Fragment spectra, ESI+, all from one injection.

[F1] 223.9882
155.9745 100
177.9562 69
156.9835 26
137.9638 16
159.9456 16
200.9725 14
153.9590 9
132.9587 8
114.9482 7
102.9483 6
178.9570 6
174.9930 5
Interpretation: Reads as inorganic or metal-containing ion. Confidence 0.80. Retention time: 5.9 min.

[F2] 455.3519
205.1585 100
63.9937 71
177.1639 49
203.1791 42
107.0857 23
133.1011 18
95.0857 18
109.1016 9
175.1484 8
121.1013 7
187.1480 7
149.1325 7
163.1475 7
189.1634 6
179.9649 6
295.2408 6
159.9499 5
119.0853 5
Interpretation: Fragments with one fitting formula: 149.1325 C11H17+, 133.1011 C10H13+, 121.1013 C9H13+, 119.0853 C9H11+, 109.1016 C8H13+, 107.0857 C8H11+, 95.0857 C7H11+. Retention time: 5.9 min.

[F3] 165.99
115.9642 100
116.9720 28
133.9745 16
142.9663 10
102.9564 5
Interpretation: Reads as inorganic or metal-containing ion. Confidence 0.80. Retention time: 5.9 min.

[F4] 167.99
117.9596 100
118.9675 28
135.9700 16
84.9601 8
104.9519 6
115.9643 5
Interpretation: Reads as inorganic or metal-containing ion. Confidence 0.80. Retention time: 5.9 min.

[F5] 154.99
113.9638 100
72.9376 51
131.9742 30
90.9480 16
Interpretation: Reads as inorganic or metal-containing ion. Confidence 0.80. Retention time: 5.9 min.

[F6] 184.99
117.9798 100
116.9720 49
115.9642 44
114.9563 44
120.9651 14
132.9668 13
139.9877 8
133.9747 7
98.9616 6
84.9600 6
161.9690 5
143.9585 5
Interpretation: Reads as inorganic or metal-containing ion. Confidence 0.80. Retention time: 5.9 min.

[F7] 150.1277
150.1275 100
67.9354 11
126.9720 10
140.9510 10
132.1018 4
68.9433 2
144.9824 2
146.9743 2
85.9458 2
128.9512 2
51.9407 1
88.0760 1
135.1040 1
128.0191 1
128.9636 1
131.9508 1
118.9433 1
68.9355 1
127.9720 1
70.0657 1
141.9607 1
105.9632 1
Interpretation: Fragments with one fitting formula: 70.0657 C4H8N+. Retention time: 5.9 min.

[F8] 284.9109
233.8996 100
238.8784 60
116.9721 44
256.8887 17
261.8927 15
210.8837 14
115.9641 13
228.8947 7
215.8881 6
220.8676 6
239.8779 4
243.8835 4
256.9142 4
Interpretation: Reads as inorganic or metal-containing ion. Confidence 0.80. Retention time: 5.9 min.

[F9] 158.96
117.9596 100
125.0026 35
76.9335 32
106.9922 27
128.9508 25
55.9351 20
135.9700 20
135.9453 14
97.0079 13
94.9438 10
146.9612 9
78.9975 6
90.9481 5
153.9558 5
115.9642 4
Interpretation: Likely calcium adduct ion: CaC4H2NO2Na+. Confidence 0.69. Retention time: 5.9 min.

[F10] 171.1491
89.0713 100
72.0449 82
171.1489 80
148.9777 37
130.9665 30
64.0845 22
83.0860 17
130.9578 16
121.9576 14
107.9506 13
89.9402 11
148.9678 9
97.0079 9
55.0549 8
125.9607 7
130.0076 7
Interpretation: Fragments with one fitting formula: 89.0713 C3H9N2O+, 83.0860 C6H11+, 72.0449 C3H6NO+. Retention time: 5.9 min.

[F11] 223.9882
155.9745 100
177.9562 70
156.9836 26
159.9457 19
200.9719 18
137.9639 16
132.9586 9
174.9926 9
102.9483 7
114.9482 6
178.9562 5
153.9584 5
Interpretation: Reads as inorganic or metal-containing ion. Confidence 0.80. Retention time: 5.9 min.

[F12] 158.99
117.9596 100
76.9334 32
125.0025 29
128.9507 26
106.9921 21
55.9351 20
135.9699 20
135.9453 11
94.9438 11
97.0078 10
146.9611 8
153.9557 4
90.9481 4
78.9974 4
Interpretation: Reads as inorganic or metal-containing ion. Confidence 0.80. Retention time: 5.9 min.

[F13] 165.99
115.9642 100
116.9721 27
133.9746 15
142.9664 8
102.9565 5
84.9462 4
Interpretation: Reads as inorganic or metal-containing ion. Confidence 0.80. Retention time: 6.0 min.

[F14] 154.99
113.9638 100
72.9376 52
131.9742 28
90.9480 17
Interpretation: Reads as inorganic or metal-containing ion. Confidence 0.80. Retention time: 6.0 min.

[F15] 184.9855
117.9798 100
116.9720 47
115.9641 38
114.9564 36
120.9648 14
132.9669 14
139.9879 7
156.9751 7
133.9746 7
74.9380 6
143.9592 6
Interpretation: Reads as inorganic or metal-containing ion. Confidence 0.80. Retention time: 6.0 min.

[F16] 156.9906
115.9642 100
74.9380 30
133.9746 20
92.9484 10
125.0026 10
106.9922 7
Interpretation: Reads as inorganic or metal-containing ion. Confidence 0.80. Retention time: 6.0 min.

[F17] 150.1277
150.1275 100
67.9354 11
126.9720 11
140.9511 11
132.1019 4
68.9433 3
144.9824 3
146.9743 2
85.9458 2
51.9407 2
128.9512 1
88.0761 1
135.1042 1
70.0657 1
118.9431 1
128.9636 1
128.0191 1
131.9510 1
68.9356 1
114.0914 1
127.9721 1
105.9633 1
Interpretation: Fragments with one fitting formula: 70.0657 C4H8N+. Retention time: 6.0 min.

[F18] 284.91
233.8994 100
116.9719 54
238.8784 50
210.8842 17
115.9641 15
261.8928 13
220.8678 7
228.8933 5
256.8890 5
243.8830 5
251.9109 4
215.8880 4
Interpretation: Reads as inorganic or metal-containing ion. Confidence 0.80. Retention time: 6.0 min.

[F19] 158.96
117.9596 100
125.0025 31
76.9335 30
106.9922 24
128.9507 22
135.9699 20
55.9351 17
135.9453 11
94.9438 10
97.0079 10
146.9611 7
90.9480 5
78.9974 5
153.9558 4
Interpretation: Likely calcium adduct ion: CaC4H2NO2Na+. Confidence 0.69. Retention time: 6.0 min.

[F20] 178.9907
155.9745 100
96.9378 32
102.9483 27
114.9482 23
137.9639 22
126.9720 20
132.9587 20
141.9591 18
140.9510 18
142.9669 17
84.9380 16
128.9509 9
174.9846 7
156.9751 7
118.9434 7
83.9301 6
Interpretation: Reads as inorganic or metal-containing ion. Confidence 0.80. Retention time: 6.0 min.

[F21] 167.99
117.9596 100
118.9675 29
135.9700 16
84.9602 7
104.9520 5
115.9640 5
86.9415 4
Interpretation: Reads as inorganic or metal-containing ion. Confidence 0.80. Retention time: 6.0 min.

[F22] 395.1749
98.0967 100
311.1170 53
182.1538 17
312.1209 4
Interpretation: Fragments with one fitting formula: 98.0967 C6H12N+. Retention time: 6.0 min.

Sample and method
Organism: Euphorbiaceae
Acquired on: Q-Exactive Plus
Preparation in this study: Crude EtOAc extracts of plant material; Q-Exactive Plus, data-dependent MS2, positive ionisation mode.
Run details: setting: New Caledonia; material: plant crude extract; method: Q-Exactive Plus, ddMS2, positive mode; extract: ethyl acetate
Data set: New Caledonian Euphorbiaceae part1
